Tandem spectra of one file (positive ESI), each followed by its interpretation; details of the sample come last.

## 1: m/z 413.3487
55.055, 6 = C4H7+
57.070, 8 = C4H9+
60.056, 8
67.054, 9 = C5H7+
69.070, 7 = C5H9+
70.065, 44 = C4H8N+
72.081, 7 = C4H10N+
81.070, 14 = C6H9+
84.081, 12 = C5H10N+
91.054, 6 = C7H7+
93.070, 9 = C7H9+
95.086, 15 = C7H11+
97.101, 6 = C7H13+
105.070, 8 = C8H9+
107.086, 10 = C8H11+
109.101, 8 = C8H13+
112.087, 12 = C5H10N3+
115.087, 8 = C5H11N2O+
116.071, 17 = C5H10NO2+
119.085, 8 = C9H11+
133.101, 6 = C10H13+
145.101, 9 = C11H13+
158.092, 22 = C6H12N3O2+
159.117, 8 = C12H15+
175.119, 12 = C6H15N4O2+
184.073, 10
395.293, 20
413.350, 100 = C22H45N4O3+ precursor
ID: [M+H]+ of C22H44N4O3; probably C16:0 N-Acyl Arginine, CCCCCCCCCCCCCCCC(=O)NC(CCCN=C(N)N)C(=O)O or a near isomer. Confidence 0.76. RT = 2.8 min.
Ranked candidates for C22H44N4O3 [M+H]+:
- C16:0 N-Acyl Arginine, CCCCCCCCCCCCCCCC(=O)NC(CCCN=C(N)N)C(=O)O (0.34)
- something else (0.66)

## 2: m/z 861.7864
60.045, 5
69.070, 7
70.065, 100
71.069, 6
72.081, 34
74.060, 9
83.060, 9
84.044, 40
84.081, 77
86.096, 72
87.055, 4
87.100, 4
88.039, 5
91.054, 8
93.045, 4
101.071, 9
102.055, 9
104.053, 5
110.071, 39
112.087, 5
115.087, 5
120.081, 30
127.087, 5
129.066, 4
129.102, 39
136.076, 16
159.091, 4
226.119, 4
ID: Low-mass fragments fit 136.076 C8H10NO+, 129.102 C6H13N2O+, 120.081 C8H10N+, 110.071 C5H8N3+, 102.055 C4H8NO2+, 101.071 C4H9N2O+, 91.054 C7H7+, 88.039 C3H6NO2+, 86.096 C5H12N+, 84.081 C5H10N+, 84.044 C4H6NO+, 83.060 C4H7N2+, 74.060 C3H8NO+, 72.081 C4H10N+, 70.065 C4H8N+, 69.070 C5H9+, 60.045 C2H6NO+. No formula scored well. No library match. RT = 6.0 min

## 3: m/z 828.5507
60.081, 6 = C3H10N+
67.054, 10 = C5H7+
71.073, 10
79.054, 6 = C6H7+
81.070, 10 = C6H9+
86.096, 61 = C5H12N+
91.054, 9 = C7H7+
93.070, 5 = C7H9+
95.086, 6 = C7H11+
98.984, 4
104.107, 3
105.070, 5 = C8H9+
125.000, 22
146.982, 27 = C2H5NaO4P+
184.074, 100
185.078, 5
645.486, 23
769.478, 6 = C43H71NaO8P+ (C3H9N lost)
828.549, 3 = C46H80NNaO8P+ precursor
ID: Best ion formula, uncertain: C46H80NNaO8P+. Likely class: Glycerophospholipids. Confidence 0.85. RT = 3.7 min

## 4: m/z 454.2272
56.050, 5 = C3H6N+
60.045, 17 = C2H6NO+
70.065, 30 = C4H8N+
72.081, 9 = C4H10N+
74.060, 3 = C3H8NO+
84.044, 10 = C4H6NO+
84.081, 27 = C5H10N+
86.096, 15 = C5H12N+
87.056, 3 = C3H7N2O+
102.055, 4 = C4H8NO2+
110.071, 11 = C5H8N3+
117.066, 3 = C4H9N2O2+
120.081, 3 = C8H10N+
123.053, 9 = C4H8N2NaO+
129.103, 21 = C6H13N2O+
139.877, 3
145.062, 3
169.059, 3 = C5H10N2NaO3+
185.094, 2 = C11H14NaO+
226.080, 11 = C7H13N3NaO4+
252.095, 4
270.106, 21 = C9H17N3NaO5+
271.187, 2
297.118, 12
323.133, 3 = C12H20N4NaO5+
341.143, 30 = C12H22N4NaO6+
436.216, 3 = C18H31N5NaO6+ (H2O lost)
454.228, 100 = C18H33N5NaO7+ precursor
ID: Best ion formula, uncertain: C18H33N5NaO7+. Another ion of the same compound would help confirm this. Confidence 0.75. RT = 1.9 min

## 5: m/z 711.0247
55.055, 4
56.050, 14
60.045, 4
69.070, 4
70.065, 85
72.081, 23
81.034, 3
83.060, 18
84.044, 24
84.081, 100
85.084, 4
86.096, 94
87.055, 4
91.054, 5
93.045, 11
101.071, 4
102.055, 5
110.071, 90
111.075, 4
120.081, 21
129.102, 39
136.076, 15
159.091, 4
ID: Low-mass fragments fit 136.076 C8H10NO+, 129.102 C6H13N2O+, 120.081 C8H10N+, 110.071 C5H8N3+, 93.045 C5H5N2+, 86.096 C5H12N+, 84.081 C5H10N+, 84.044 C4H6NO+, 83.060 C4H7N2+, 72.081 C4H10N+, 70.065 C4H8N+, 56.050 C3H6N+. No formula scored well. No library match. RT = 6.3 min

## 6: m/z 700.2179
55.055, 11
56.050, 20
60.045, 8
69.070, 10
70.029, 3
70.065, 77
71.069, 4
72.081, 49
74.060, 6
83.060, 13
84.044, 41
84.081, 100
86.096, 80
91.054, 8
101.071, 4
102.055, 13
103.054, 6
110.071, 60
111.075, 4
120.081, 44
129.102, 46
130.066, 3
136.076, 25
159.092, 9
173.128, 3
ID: Low-mass fragments fit 159.092 C10H11N2+, 136.076 C8H10NO+, 129.102 C6H13N2O+, 120.081 C8H10N+, 110.071 C5H8N3+, 103.054 C8H7+, 102.055 C4H8NO2+, 91.054 C7H7+, 86.096 C5H12N+, 84.081 C5H10N+, 84.044 C4H6NO+, 83.060 C4H7N2+, 74.060 C3H8NO+, 72.081 C4H10N+, 70.065 C4H8N+, 69.070 C5H9+, 60.045 C2H6NO+, 56.050 C3H6N+, 55.055 C4H7+. Formula candidates: C29H38N3O17+, score 0.10. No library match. RT = 6.1 min

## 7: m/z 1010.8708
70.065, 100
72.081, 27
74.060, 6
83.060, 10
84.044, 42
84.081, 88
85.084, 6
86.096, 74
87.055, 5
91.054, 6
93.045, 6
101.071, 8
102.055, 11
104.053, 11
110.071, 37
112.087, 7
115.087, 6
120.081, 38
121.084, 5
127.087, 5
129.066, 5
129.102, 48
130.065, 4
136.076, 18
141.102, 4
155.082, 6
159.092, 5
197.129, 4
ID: Low-mass fragments fit 159.092 C10H11N2+, 155.082 C7H11N2O2+, 136.076 C8H10NO+, 129.102 C6H13N2O+, 129.066 C5H9N2O2+, 127.087 C6H11N2O+, 120.081 C8H10N+, 115.087 C5H11N2O+, 112.087 C5H10N3+, 110.071 C5H8N3+, 102.055 C4H8NO2+, 101.071 C4H9N2O+, 93.045 C5H5N2+, 91.054 C7H7+, 86.096 C5H12N+, 84.081 C5H10N+, 84.044 C4H6NO+, 83.060 C4H7N2+, 74.060 C3H8NO+, 72.081 C4H10N+, 70.065 C4H8N+. No formula scored well. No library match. RT = 5.9 min

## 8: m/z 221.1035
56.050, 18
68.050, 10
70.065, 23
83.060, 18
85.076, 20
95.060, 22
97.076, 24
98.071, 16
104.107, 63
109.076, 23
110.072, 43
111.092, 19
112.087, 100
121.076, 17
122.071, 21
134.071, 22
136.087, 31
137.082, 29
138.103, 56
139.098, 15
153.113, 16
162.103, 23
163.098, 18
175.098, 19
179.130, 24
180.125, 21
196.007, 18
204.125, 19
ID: Mass differences fit CH2O2 to 175.098. Low-mass fragments fit 163.098 C8H11N4+, 162.103 C9H12N3+, 139.098 C6H11N4+, 138.103 C7H12N3+, 137.082 C6H9N4+, 136.087 C7H10N3+, 134.071 C7H8N3+, 122.071 C6H8N3+, 121.076 C7H9N2+, 112.087 C5H10N3+, 111.092 C6H11N2+, 110.072 C5H8N3+, 109.076 C6H9N2+, 104.107 C5H14NO+, 98.071 C4H8N3+, 97.076 C5H9N2+, 95.060 C5H7N2+, 85.076 C4H9N2+, 83.060 C4H7N2+, 70.065 C4H8N+, 68.050 C4H6N+, 56.050 C3H6N+. No formula scored well. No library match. RT = 5.0 min

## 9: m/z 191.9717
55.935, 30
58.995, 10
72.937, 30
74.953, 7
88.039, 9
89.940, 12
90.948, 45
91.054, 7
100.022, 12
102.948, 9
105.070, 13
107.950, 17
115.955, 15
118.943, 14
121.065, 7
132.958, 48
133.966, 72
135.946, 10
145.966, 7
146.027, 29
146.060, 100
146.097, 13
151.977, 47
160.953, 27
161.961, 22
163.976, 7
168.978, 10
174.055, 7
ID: Reads as inorganic or metal-containing ion. Confidence 0.80. RT = 7.5 min

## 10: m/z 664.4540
60.081, 7 = C3H10N+
71.073, 4
86.096, 34 = C5H12N+
98.984, 3
125.000, 23 = C2H6O4P+
184.073, 100 = C5H15NO4P+
ID: Likely the lipid PC 26:1;O (C34H66NO9P, [M+H]+). Confidence 0.78. RT = 3.2 min

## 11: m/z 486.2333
59.049, 24 = C3H7O+
69.070, 6 = C5H9+
70.065, 100 = C4H8N+
72.081, 37 = C4H10N+
79.055, 8 = C6H7+
81.070, 9 = C6H9+
84.045, 19 = C4H6NO+
84.081, 17 = C5H10N+
85.028, 6 = C4H5O2+
86.097, 56 = C5H12N+
91.054, 11 = C7H7+
95.085, 12 = C7H11+
110.071, 10
116.070, 13 = C5H10NO2+
120.081, 12 = C8H10N+
129.102, 10
131.071, 19 = C6H11O3+
136.076, 10 = C8H10NO+
137.060, 32 = C8H9O2+
141.018, 14 = C6H5O4+
148.004, 10
152.071, 6 = C8H10NO2+
163.075, 15 = C10H11O2+
177.091, 62 = C11H13O2+
180.103, 25 = C10H14NO2+
257.154, 17 = C17H21O2+
275.164, 63 = C17H23O3+
293.174, 18 = C17H25O4+
ID: Best ion formula, uncertain: C23H36NO10+. Confidence 0.76. RT = 2.6 min

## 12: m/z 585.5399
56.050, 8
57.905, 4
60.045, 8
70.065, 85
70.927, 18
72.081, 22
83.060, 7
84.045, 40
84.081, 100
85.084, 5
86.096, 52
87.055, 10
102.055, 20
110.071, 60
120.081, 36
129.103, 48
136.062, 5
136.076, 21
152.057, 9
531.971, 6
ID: Low-mass fragments fit 136.076 C8H10NO+, 136.062 C5H6N5+, 129.103 C6H13N2O+, 120.081 C8H10N+, 110.071 C5H8N3+, 102.055 C4H8NO2+, 87.055 C3H7N2O+, 86.096 C5H12N+, 84.081 C5H10N+, 84.045 C4H6NO+, 83.060 C4H7N2+, 72.081 C4H10N+, 70.065 C4H8N+, 60.045 C2H6NO+, 56.050 C3H6N+. No formula scored well. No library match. RT = 6.1 min

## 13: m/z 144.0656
55.055, 9 = C4H7+ (C2H3NO3 lost)
56.050, 6 = C3H6N+ (C3H4O3 lost)
70.065, 36 = C4H8N+ (C2H2O3 lost)
72.081, 16 = C4H10N+ (C2O3 lost)
81.070, 5
84.044, 15 = C4H6NO+ (C2H4O2 lost)
84.081, 4
86.097, 17
98.060, 92 = C5H8NO+ (CH2O2 lost)
98.097, 100
144.066, 27 = C6H10NO3+ precursor
ID: The ion is C6H10NO3+. Confidence 0.95. RT = 3.5 min

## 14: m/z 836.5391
60.081, 6 = C3H10N+
67.054, 7 = C5H7+
69.070, 5 = C5H9+
71.073, 16
71.086, 4
79.054, 5 = C6H7+
81.070, 8 = C6H9+
86.096, 93 = C5H12N+
91.054, 4 = C7H7+
93.070, 3
95.086, 5 = C7H11+
98.984, 5
104.107, 3
125.000, 24
146.982, 27 = C2H5NaO4P+
184.073, 100
185.077, 3
653.474, 36
777.465, 19 = C41H71NaO10P+ (C3H9N lost)
836.529, 6
ID: Best ion formula, uncertain: C44H80NNaO10P+. A better scan would help confirm this. Confidence 0.80. RT = 3.4 min

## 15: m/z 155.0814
67.054, 17 = C5H7+ (C2H4N2O2 lost)
70.065, 30 = C4H8N+ (C3H3NO2 lost)
72.937, 31
73.076, 6 = C3H9N2+ (C4H2O2 lost)
81.070, 7 = C6H9+ (CH2N2O2 lost)
82.065, 12 = C5H8N+ (C2H3NO2 lost)
84.044, 5 = C4H6NO+ (C3H5NO lost)
84.081, 7 = C5H10N+ (C2HNO2 lost)
85.040, 6 = C3H5N2O+ (C4H6O lost)
86.096, 8
90.948, 7
95.086, 7
98.060, 7 = C5H8NO+ (C2H3NO lost)
98.984, 11
99.092, 6 = C5H11N2+ (C2O2 lost)
109.065, 4
109.101, 9
110.024, 4 = C5H4NO2+ (C2H7N lost)
110.060, 6 = C6H8NO+ (CH3NO lost)
113.071, 4 = C5H9N2O+ (C2H2O lost)
113.964, 46
114.066, 6
114.091, 6
127.061, 4
127.087, 24 = C6H11N2O+ (CO lost)
131.974, 4
138.019, 4
155.081, 100 = C7H11N2O2+ precursor
ID: The ion is C7H11N2O2+. Confidence 0.98. RT = 2.9 min

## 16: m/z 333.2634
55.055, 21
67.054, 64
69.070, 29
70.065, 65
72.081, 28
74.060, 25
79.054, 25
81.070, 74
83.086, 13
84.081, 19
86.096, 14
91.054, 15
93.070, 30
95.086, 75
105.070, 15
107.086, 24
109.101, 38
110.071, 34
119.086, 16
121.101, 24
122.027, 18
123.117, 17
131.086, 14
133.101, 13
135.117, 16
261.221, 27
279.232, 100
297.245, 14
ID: Mass differences fit 3 H2O to 279.232. Low-mass fragments fit 133.101 C10H13+, 131.086 C10H11+, 123.117 C9H15+, 121.101 C9H13+, 119.086 C9H11+, 110.071 C5H8N3+, 109.101 C8H13+, 107.086 C8H11+, 105.070 C8H9+, 95.086 C7H11+, 93.070 C7H9+, 91.054 C7H7+, 86.096 C5H12N+, 84.081 C5H10N+, 83.086 C6H11+, 81.070 C6H9+, 79.054 C6H7+, 74.060 C3H8NO+, 72.081 C4H10N+, 70.065 C4H8N+, 69.070 C5H9+, 67.054 C5H7+, 55.055 C4H7+. No formula scored well. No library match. RT = 2.6 min

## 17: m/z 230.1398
55.055, 2 = C4H7+
69.070, 2 = C5H9+
70.065, 8 = C4H8N+
71.069, 3
72.081, 2 = C4H10N+
76.022, 1
81.045, 3 = C4H5N2+
82.065, 3 = C5H8N+
84.081, 3 = C5H10N+
86.096, 13 = C5H12N+
95.060, 2 = C5H7N2+
98.071, 1 = C4H8N3+
100.076, 3
105.070, 2 = C8H9+
107.061, 3 = C6H7N2+
124.087, 8 = C6H10N3+
127.032, 4
142.086, 2
148.087, 31 = C8H10N3+ (C4H6N2 lost)
172.088, 2 = C10H10N3+ (C2H6N2 lost)
184.116, 2
184.135, 2
188.081, 2
189.114, 3 = C10H13N4+ (C2H3N lost)
230.140, 100 = C12H16N5+ precursor
ID: Ion C12H16N5+, likely [M+H]+ of C12H15N5; structure open. Confidence 0.89. RT = 3.7 min

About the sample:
Species: Mus musculus
Instrument: Q Exactive
Health: Chagas disease
Distance from anus: 10 cm
Setting: ileum
Material: small intestine tissue
Treatment: Trypanosoma cruzi infection
Time: 89 days post infection
Method: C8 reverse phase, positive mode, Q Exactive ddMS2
Dataset: Mice GIMap Small-Intestine Positive
